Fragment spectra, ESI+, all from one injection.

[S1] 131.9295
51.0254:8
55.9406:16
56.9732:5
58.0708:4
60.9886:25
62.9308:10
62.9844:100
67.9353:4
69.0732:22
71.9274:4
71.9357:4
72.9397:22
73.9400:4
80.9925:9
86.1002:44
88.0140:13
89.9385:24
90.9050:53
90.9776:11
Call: Likely inorganic or metal-containing ion. (p = 0.80). RT 1322 s.

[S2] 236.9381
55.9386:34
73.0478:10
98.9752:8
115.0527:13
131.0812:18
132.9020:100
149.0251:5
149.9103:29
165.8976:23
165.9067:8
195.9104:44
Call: Likely inorganic or metal-containing ion. (p = 0.80). RT 1327 s.

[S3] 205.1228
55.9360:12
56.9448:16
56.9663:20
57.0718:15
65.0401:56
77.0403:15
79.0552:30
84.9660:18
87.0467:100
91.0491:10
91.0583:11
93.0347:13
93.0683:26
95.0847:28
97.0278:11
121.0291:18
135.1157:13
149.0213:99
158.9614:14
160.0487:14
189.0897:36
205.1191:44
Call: Ion formula C13H17O2+; adduct and structure open. This scan alone may not settle the call. Some main peaks are unassigned, so the spectrum may be mixed. RT 1332 s.

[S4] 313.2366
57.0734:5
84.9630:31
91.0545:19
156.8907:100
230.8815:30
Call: Best ion formula, uncertain: C18H33O4+. Some main peaks are unassigned, so the spectrum may be mixed. RT 1333 s.

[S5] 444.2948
55.0578:8
81.0694:9 C6H9+
84.0444:32 C4H6NO+
113.0948:3
130.0411:6
130.0520:27
148.0613:81 C5H10NO4+
149.1345:13
279.2333:100 C18H31O2+ (C5H11NO5 lost)
297.2417:9 C18H33O3+ (C5H9NO4 lost)
444.2893:11
Call: Likely formula C23H41NO7 ([M+H]+, ion C23H42NO7+). Class: Carboxylic acids and derivatives. (p = 0.86). RT 1334 s.
Ranked candidates for C23H41NO7 [M+H]+: 2-(17-carboxyheptadecanoylamino)pentanedioic acid, O=C(O)CCCCCCCCCCCCCCCCC(=O)NC(CCC(=O)O)C(=O)O: 0.52; not listed: 0.48

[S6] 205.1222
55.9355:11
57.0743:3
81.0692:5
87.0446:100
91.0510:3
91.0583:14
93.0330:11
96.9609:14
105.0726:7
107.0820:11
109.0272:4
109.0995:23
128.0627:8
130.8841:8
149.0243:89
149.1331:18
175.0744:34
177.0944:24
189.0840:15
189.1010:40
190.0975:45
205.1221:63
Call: Best ion formula, uncertain: C13H17O2+. RT 1335 s.

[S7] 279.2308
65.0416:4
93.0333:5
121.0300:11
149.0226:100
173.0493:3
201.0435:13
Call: Best ion formula, uncertain: C18H31O2+. The call may need more than this one scan. Some main peaks are unassigned, so the spectrum may be mixed. RT 1336 s.

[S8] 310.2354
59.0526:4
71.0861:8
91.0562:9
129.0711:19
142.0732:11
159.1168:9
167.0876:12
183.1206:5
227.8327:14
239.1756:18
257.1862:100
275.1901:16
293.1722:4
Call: Small ions: 71.0861 C5H11+. RT 1340 s.

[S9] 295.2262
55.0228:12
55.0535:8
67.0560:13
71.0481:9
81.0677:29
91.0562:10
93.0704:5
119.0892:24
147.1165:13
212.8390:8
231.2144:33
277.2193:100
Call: Ion formula C18H31O3+; adduct and structure open. This scan alone may not settle the call. Some main peaks are unassigned, so the spectrum may be mixed. RT 1345 s.

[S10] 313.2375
55.0576:24
67.0555:25 C5H7+
71.0869:15
79.0564:15
81.0722:27
83.0490:13 C5H7O+
91.0532:17 C7H7+
93.0718:23
99.0811:13 C6H11O+
107.0850:15 C8H11+
109.0995:13
125.0967:15 C8H13O+ (C10H20O3 lost)
135.1161:17 C10H15+ (C8H18O4 lost)
141.1280:66 C9H17O+ (C9H16O3 lost)
145.1021:13 C11H13+ (C7H20O4 lost)
153.1284:17 C10H17O+ (C8H16O3 lost)
156.8934:14
171.1043:28
231.2100:22 C17H27+ (CH6O4 lost)
259.2064:20 C18H27O+ (3 H2O lost)
277.2188:100
295.2268:83 C18H31O3+ (H2O lost)
Call: Ion formula C18H33O4+; adduct and structure open. (p = 1.00). RT 1347 s.

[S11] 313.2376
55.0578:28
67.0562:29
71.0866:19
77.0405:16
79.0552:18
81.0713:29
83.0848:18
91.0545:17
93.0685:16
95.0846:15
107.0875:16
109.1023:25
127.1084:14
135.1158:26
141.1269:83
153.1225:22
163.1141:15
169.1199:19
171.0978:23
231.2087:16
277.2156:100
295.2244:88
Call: Best ion formula, uncertain: C18H33O4+. This scan alone may not settle the call. RT 1350 s.

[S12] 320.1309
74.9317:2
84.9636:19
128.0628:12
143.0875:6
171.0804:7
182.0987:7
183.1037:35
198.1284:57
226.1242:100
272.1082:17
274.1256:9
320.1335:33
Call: Formula candidates: C17H19FNO4+ (88% of fragment height). RT 1352 s.

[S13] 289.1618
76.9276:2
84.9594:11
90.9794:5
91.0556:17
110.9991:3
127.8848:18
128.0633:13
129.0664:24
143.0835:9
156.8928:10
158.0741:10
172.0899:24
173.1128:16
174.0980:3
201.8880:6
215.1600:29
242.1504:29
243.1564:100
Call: Ion formula C17H22NO3+; adduct and structure open. What was isolated is the M+1 isotope of that ion. RT 1361 s.

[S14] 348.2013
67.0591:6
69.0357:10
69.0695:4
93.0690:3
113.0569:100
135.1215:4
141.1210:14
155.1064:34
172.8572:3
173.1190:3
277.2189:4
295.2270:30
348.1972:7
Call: Best ion formula, uncertain: C16H30NO7+. Some main peaks are unassigned, so the spectrum may be mixed. RT 1361 s.

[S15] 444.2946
67.0547:9 C5H7+
81.0697:13 C6H9+
84.0451:69 C4H6NO+
85.0287:5 C4H5O2+
102.0567:22
130.0506:100 C5H8NO3+
131.0304:2
131.0829:4
148.0598:85 C5H10NO4+
261.2122:12
279.2125:15 C21H27+ (C2H15NO7 lost)
279.2358:35
297.2493:6
403.0917:29
444.2918:50 C23H42NO7+ precursor
Call: Tentatively 2-(17-carboxyheptadecanoylamino)pentanedioic acid, O=C(O)CCCCCCCCCCCCCCCCC(=O)NC(CCC(=O)O)C(=O)O or a related isomer (C23H41NO7, [M+H]+). Class: Carboxylic acids and derivatives. (p = 0.52). RT 1363 s.
Ranked candidates for C23H41NO7 [M+H]+: 2-(17-carboxyheptadecanoylamino)pentanedioic acid, O=C(O)CCCCCCCCCCCCCCCCC(=O)NC(CCC(=O)O)C(=O)O: 0.17; O=C(O)CCC(NC(=O)CCCCCCCC1OC1CCCCCCCCO)C(=O)O (in silico): 0.05; CCCCCCC(O)CC1OC1CCCCCCCC(=O)NC(CCC(=O)O)C(=O)O (in silico): 0.04; not listed: 0.74

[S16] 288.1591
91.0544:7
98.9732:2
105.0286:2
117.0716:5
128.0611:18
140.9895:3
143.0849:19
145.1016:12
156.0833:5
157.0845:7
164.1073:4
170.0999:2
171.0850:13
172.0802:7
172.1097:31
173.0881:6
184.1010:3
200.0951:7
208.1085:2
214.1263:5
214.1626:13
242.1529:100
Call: Precursor loses CH2O2 to 242.1529. Formula candidates: C17H22NO3+ (45% of fragment height). Top candidate: [M+H]+ of C17H21NO3. If C17H22NO3+: main product ions: 242.1529 C16H20NO+, 164.1073 C10H14NO+, 145.1016 C11H13+, 143.0849 C11H11+, 91.0544 C7H7+. RT 1365 s.

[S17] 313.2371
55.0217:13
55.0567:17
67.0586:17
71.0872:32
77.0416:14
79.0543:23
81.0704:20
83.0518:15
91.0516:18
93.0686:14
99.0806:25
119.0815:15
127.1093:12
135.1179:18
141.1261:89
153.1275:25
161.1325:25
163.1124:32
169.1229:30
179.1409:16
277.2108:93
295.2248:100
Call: Best ion formula, uncertain: C18H33O4+. This scan alone may not settle the call. RT 1365 s.

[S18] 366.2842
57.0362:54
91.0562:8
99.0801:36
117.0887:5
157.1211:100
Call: Best ion formula, uncertain: C18H40NO6+. Another ion of the same compound would help confirm this. RT 1366 s.

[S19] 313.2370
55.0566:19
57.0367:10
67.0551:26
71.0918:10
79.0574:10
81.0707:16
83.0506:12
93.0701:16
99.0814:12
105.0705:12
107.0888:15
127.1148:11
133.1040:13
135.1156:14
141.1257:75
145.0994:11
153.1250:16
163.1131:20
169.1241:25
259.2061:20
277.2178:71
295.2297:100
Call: Ion formula C18H33O4+; adduct and structure open. Another ion of the same compound would help confirm this. RT 1369 s.

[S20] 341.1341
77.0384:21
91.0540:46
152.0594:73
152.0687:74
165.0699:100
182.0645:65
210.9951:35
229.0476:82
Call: Small ions: 91.0540 C7H7+, 77.0384 C6H5+. Possible markers: 91.0540 (benzyl or tropylium). RT 1376 s.

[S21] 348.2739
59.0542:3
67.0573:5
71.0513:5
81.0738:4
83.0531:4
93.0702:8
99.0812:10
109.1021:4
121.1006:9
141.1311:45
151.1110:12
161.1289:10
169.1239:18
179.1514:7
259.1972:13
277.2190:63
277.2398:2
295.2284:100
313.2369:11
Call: Best ion formula, uncertain: C18H38NO5+. RT 1376 s.

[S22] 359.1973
188.1171:4
196.9965:15
200.1086:8 C13H14NO+ (C7H13NO3 lost)
256.1684:100 C17H22NO+ (C3H5NO3 lost)
342.1006:7
359.1998:99 C20H27N2O4+ precursor
Call: Best ion formula, uncertain: C20H27N2O4+. Another ion of the same compound would help confirm this. (p = 0.73). RT 1376 s.

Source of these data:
Source given for the study: vinegar
MS platform: Agilent 5977B,  TripleTOF5600
Sample: material: commercial vinegar
Data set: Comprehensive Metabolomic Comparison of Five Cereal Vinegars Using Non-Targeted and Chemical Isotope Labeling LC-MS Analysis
